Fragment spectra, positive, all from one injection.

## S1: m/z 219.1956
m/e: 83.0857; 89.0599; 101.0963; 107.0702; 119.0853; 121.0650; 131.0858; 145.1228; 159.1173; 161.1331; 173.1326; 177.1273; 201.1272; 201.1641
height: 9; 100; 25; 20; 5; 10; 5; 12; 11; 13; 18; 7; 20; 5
Fragments with one fitting formula: 145.1228 C8H17O2+, 107.0702 C4H11O3+, 101.0963 C6H13O+, 89.0599 C4H9O2+. Retention 9.9 min.

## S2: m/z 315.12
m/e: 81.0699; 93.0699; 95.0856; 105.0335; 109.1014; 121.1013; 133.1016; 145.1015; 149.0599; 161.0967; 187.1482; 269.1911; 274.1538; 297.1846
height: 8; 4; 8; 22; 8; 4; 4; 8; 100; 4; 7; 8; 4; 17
Fragments with one fitting formula: 109.1014 C8H13+, 95.0856 C7H11+, 81.0699 C6H9+. Retention 9.9 min.

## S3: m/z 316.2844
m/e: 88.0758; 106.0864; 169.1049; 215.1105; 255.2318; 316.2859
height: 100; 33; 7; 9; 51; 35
Fragments with one fitting formula: 106.0864 C4H12NO2+, 88.0758 C4H10NO+. Retention 9.9 min.

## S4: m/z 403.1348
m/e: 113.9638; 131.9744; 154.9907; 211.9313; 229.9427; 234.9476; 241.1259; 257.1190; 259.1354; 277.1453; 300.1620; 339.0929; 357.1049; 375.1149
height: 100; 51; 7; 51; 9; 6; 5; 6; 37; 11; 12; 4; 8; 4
Likely iron adduct ion: FeC16H31N2O4S+. (p = 0.83). Retention 10.0 min.

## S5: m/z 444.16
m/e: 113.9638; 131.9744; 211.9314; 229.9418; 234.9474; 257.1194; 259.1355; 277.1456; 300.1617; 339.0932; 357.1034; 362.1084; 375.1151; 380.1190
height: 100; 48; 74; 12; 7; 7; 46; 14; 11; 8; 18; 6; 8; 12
Likely iron adduct ion: FeC18H34N3O4S+. (p = 0.55). Retention 10.0 min.

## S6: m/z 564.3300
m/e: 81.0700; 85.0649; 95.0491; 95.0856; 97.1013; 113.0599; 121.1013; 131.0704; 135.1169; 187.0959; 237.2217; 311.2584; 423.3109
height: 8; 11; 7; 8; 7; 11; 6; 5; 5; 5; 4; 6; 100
Fragments with one fitting formula: 135.1169 C10H15+, 131.0704 C6H11O3+, 121.1013 C9H13+, 113.0599 C6H9O2+, 97.1013 C7H13+, 95.0856 C7H11+, 95.0491 C6H7O+, 85.0649 C5H9O+, 81.0700 C6H9+. Retention 10.2 min.

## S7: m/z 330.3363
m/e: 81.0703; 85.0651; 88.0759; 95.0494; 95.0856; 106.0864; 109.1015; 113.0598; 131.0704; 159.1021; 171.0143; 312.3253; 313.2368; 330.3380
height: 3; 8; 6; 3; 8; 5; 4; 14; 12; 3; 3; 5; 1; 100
Fragments with one fitting formula: 113.0598 C6H9O2+, 109.1015 C8H13+, 106.0864 C4H12NO2+, 95.0856 C7H11+, 95.0494 C6H7O+, 88.0759 C4H10NO+, 85.0651 C5H9O+, 81.0703 C6H9+. Retention 10.4 min.

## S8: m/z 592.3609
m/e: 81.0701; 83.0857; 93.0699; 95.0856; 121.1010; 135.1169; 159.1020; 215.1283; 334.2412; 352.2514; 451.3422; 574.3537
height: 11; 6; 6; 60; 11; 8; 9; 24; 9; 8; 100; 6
Fragments with one fitting formula: 159.1020 C8H15O3+, 135.1169 C10H15+, 121.1010 C9H13+, 95.0856 C7H11+, 93.0699 C7H9+, 83.0857 C6H11+, 81.0701 C6H9+. Retention 10.4 min.

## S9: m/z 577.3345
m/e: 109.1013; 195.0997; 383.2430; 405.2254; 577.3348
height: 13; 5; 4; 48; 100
Fragments with one fitting formula: 109.1013 C8H13+. Retention 10.5 min.

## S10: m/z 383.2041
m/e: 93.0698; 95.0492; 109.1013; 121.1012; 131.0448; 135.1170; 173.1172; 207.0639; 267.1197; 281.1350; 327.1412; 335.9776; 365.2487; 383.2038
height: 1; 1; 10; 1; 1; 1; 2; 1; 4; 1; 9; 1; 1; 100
Fragments with one fitting formula: 173.1172 C9H17O3+, 135.1170 C10H15+, 121.1012 C9H13+, 109.1013 C8H13+, 95.0492 C6H7O+, 93.0698 C7H9+. Retention 10.5 min.

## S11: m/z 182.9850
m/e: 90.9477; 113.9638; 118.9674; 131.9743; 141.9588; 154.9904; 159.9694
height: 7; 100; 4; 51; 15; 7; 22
Likely inorganic or metal-containing ion. (p = 0.80). Retention 10.6 min.

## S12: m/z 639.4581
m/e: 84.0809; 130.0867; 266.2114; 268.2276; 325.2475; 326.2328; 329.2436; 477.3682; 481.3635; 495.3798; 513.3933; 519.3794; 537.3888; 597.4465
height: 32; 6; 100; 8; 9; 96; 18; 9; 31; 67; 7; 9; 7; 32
Fragments with one fitting formula: 130.0867 C6H12NO2+, 84.0809 C5H10N+. Retention 10.6 min.

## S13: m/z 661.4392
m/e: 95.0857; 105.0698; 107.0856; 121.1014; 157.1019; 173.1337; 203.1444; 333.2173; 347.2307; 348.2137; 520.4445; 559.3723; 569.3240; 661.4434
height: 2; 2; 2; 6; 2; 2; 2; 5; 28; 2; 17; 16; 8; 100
Fragments with one fitting formula: 121.1014 C9H13+, 107.0856 C8H11+, 105.0698 C8H9+, 95.0857 C7H11+. Retention 10.6 min.

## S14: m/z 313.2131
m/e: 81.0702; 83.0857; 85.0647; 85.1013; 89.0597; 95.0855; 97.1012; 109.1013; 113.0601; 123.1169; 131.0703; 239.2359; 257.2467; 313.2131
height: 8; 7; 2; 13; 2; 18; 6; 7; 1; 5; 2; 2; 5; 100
Fragments with one fitting formula: 131.0703 C6H11O3+, 123.1169 C9H15+, 113.0601 C6H9O2+, 109.1013 C8H13+, 97.1012 C7H13+, 95.0855 C7H11+, 89.0597 C4H9O2+, 85.1013 C6H13+, 85.0647 C5H9O+, 83.0857 C6H11+, 81.0702 C6H9+. Retention 10.8 min.

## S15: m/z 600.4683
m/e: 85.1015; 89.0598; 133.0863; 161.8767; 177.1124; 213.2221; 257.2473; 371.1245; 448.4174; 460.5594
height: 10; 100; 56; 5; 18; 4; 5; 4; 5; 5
Fragments with one fitting formula: 133.0863 C6H13O3+, 89.0598 C4H9O2+, 85.1015 C6H13+. Retention 10.8 min.

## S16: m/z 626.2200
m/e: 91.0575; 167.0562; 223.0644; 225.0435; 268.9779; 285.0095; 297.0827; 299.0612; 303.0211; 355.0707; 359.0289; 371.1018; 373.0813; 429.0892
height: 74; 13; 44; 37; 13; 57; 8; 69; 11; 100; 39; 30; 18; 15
Likely siloxane background ion. (p = 0.95). Retention 11.2 min.

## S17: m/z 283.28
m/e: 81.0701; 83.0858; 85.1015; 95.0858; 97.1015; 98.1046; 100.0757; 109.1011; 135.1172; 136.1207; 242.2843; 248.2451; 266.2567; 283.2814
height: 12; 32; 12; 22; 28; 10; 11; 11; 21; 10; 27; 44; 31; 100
Fragments with one fitting formula: 83.0858 C6H11+, 81.0701 C6H9+. Retention 11.2 min.

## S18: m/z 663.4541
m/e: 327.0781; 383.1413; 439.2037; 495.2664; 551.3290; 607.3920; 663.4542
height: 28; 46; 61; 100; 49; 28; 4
Not annotated. Retention 11.4 min.

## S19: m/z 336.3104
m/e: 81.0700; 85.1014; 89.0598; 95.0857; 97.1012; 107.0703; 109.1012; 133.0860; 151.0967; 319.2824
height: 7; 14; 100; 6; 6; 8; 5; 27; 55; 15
Fragments with one fitting formula: 151.0967 C6H15O4+, 133.0860 C6H13O3+, 107.0703 C4H11O3+, 97.1012 C7H13+, 95.0857 C7H11+, 89.0598 C4H9O2+, 85.1014 C6H13+, 81.0700 C6H9+. Retention 11.7 min.

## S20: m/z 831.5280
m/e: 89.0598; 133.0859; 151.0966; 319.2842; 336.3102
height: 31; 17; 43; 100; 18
Fragments with one fitting formula: 151.0966 C6H15O4+, 133.0859 C6H13O3+, 89.0598 C4H9O2+. Retention 11.8 min.

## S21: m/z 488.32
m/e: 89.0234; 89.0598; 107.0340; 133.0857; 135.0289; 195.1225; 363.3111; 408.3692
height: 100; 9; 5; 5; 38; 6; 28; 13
Fragments with one fitting formula: 107.0340 C3H7O4+, 89.0598 C4H9O2+, 89.0234 C3H5O3+. Retention 12.0 min.

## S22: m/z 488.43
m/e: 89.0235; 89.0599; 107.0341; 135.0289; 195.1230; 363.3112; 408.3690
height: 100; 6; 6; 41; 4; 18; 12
Fragments with one fitting formula: 107.0341 C3H7O4+, 89.0599 C4H9O2+, 89.0235 C3H5O3+. Retention 12.0 min.

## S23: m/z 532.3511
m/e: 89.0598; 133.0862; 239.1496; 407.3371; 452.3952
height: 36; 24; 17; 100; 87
Fragments with one fitting formula: 133.0862 C6H13O3+, 89.0598 C4H9O2+. Retention 12.2 min.

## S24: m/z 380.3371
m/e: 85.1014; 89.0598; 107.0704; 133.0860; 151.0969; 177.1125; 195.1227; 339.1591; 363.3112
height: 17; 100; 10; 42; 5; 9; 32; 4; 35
Fragments with one fitting formula: 133.0860 C6H13O3+, 107.0704 C4H11O3+, 89.0598 C4H9O2+, 85.1014 C6H13+. Retention 12.2 min.

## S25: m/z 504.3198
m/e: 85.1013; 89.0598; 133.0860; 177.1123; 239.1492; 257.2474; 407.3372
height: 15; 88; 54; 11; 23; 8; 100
Fragments with one fitting formula: 133.0860 C6H13O3+, 89.0598 C4H9O2+, 85.1013 C6H13+. Retention 12.2 min.

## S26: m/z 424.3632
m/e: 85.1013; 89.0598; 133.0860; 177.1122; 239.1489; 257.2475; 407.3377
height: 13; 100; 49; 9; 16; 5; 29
Fragments with one fitting formula: 133.0860 C6H13O3+, 89.0598 C4H9O2+, 85.1013 C6H13+. Retention 12.2 min.

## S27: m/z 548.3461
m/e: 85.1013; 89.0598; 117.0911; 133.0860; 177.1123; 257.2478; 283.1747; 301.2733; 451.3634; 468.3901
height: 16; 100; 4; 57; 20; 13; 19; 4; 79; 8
Fragments with one fitting formula: 133.0860 C6H13O3+, 89.0598 C4H9O2+, 85.1013 C6H13+. Retention 12.3 min.

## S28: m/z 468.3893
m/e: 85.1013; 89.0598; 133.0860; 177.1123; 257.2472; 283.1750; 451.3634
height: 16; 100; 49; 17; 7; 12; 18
Fragments with one fitting formula: 133.0860 C6H13O3+, 89.0598 C4H9O2+, 85.1013 C6H13+. Retention 12.4 min.

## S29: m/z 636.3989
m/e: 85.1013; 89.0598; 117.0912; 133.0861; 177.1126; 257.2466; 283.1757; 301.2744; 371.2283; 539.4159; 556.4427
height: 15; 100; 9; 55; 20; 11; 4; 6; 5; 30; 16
Fragments with one fitting formula: 133.0861 C6H13O3+, 117.0912 C6H13O2+, 89.0598 C4H9O2+, 85.1013 C6H13+. Retention 12.4 min.

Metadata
Source given for the study: environmental samples
MS platform: Q Exactive
Preparation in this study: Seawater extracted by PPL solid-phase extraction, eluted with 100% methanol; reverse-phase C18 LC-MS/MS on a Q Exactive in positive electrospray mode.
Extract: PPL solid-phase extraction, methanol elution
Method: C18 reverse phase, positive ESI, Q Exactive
Material: seawater dissolved organic matter
Project: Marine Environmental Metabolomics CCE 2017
